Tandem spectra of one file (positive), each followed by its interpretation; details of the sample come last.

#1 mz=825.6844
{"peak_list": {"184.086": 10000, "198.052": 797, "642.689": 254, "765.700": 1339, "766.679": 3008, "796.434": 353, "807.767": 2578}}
A weak lead: SM 43:3;O2, C48H93N2O6P, [M+H]+. A better scan would help confirm this. Observed at 22.8 min.
Peak formulas, by exact mass: 766.679 C47H93NO4P+ (loss of CHNO2) | 198.052 C5H13NO5P+

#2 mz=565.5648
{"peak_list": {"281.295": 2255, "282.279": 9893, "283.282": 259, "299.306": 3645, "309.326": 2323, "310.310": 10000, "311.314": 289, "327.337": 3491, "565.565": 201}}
Likely N-[2-(hexadecanoylamino)ethyl]octadecanamide, CCCCCCCCCCCCCCCCCC(=O)NCCNC(=O)CCCCCCCCCCCCCCC or a close isomer (C36H72N2O2, [M+H]+). Observed at 22.9 min.
Peak formulas, by exact mass: 565.565 precursor | 327.337 C20H43N2O+ | 310.310 C20H40NO+ | 309.326 C20H41N2+ | 299.306 C18H39N2O+ | 282.279 C18H36NO+ | 281.295 C18H37N2+
Ranked candidates for C36H72N2O2 [M+H]+: N-[2-(hexadecanoylamino)ethyl]octadecanamide, CCCCCCCCCCCCCCCCCC(=O)NCCNC(=O)CCCCCCCCCCCCCCC: 73% | something else: 27%

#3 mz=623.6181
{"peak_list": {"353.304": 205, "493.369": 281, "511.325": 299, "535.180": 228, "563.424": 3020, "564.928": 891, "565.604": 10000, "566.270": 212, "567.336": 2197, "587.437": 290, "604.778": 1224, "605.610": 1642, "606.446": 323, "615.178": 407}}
Likely inorganic or metal-containing ion. A better scan would help confirm this. Observed at 22.9 min.

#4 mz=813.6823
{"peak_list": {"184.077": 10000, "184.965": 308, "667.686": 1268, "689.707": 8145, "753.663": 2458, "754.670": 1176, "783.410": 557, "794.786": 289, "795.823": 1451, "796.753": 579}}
Composition C47H94N2O6P+; not identified further. Class: Sphingolipids. Observed at 22.9 min.
Peak formulas, by exact mass: 753.663 C45H90N2O4P+ (loss of C2H4O2)

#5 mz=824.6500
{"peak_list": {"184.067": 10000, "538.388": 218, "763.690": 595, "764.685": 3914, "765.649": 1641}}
Best ion formula, uncertain: C48H91NO7P+. Some main peaks are unassigned, so the spectrum may be mixed. Observed at 23.0 min.

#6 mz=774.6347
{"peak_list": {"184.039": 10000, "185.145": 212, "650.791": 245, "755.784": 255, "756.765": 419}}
Best ion formula, uncertain: C44H89NO7P+. A better scan would help confirm this. Observed at 23.0 min.

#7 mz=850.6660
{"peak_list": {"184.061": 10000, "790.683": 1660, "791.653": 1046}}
Likely formula C50H92NO7P ([M+H]+, ion C50H93NO7P+). A better scan would help confirm this. Observed at 23.1 min.
Peak formulas, by exact mass: 791.653 C48H90NO5P+• | 184.061 C8H10NO4+

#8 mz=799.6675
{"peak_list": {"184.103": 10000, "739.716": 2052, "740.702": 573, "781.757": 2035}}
Best ion formula, uncertain: C46H92N2O6P+. A better scan would help confirm this. Some main peaks are unassigned, so the spectrum may be mixed. Observed at 23.1 min.

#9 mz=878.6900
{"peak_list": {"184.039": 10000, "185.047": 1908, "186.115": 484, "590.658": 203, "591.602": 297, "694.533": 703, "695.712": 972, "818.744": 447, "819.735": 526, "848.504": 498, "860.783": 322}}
A weak lead: PC O-44:6, C52H94NO7P, [M+H]+. The selected precursor is its M+2 isotope peak. Observed at 23.2 min.

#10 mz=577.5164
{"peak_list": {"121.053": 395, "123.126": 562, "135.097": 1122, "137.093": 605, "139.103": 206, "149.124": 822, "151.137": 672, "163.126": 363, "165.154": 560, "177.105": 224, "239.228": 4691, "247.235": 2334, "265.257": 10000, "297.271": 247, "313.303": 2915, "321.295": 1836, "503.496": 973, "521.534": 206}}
Composition C37H69O4+; not identified further. A better scan would help confirm this. Observed at 23.3 min.

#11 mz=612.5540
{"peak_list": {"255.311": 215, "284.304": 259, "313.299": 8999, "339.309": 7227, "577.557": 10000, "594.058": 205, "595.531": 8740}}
Composition C37H74NO5+; not identified further. A better scan would help confirm this. Observed at 23.3 min.

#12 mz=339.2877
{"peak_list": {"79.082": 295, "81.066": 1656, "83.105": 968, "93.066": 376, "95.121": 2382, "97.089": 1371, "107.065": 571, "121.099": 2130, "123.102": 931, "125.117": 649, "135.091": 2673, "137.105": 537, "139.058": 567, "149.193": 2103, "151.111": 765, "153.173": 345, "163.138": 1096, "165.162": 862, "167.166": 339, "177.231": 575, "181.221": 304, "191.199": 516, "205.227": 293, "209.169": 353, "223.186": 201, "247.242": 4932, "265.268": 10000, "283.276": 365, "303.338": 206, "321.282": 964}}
Best ion formula, uncertain: C21H39O3+. Some main peaks are unassigned, so the spectrum may be mixed. Observed at 23.4 min.

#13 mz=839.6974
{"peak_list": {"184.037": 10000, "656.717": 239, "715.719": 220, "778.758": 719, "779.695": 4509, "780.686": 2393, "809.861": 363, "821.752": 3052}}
Probably SM 44:3;O2, C49H95N2O6P, as [M+H]+. A better scan would help confirm this. Observed at 23.4 min.
Peak formulas, by exact mass: 184.037 C4H11NO5P+

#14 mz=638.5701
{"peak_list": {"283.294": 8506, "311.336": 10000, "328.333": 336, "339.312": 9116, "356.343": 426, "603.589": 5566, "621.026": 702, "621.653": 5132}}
Best ion formula, uncertain: C39H76NO5+. A better scan would help confirm this. Some main peaks are unassigned, so the spectrum may be mixed. Observed at 23.4 min.

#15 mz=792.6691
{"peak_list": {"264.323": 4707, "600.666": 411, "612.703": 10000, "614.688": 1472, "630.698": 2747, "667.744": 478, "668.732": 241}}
Composition C48H90NO7+; not identified further. A better scan would help confirm this. Some main peaks are unassigned, so the spectrum may be mixed. Observed at 23.5 min.

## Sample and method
MS platform: LTQ Velos ETD
Preparation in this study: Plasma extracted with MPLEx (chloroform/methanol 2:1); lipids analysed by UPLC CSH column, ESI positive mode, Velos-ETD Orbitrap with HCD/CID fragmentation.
Method: LC-MS/MS lipidomics, positive mode
Run type: pooled QC
Title: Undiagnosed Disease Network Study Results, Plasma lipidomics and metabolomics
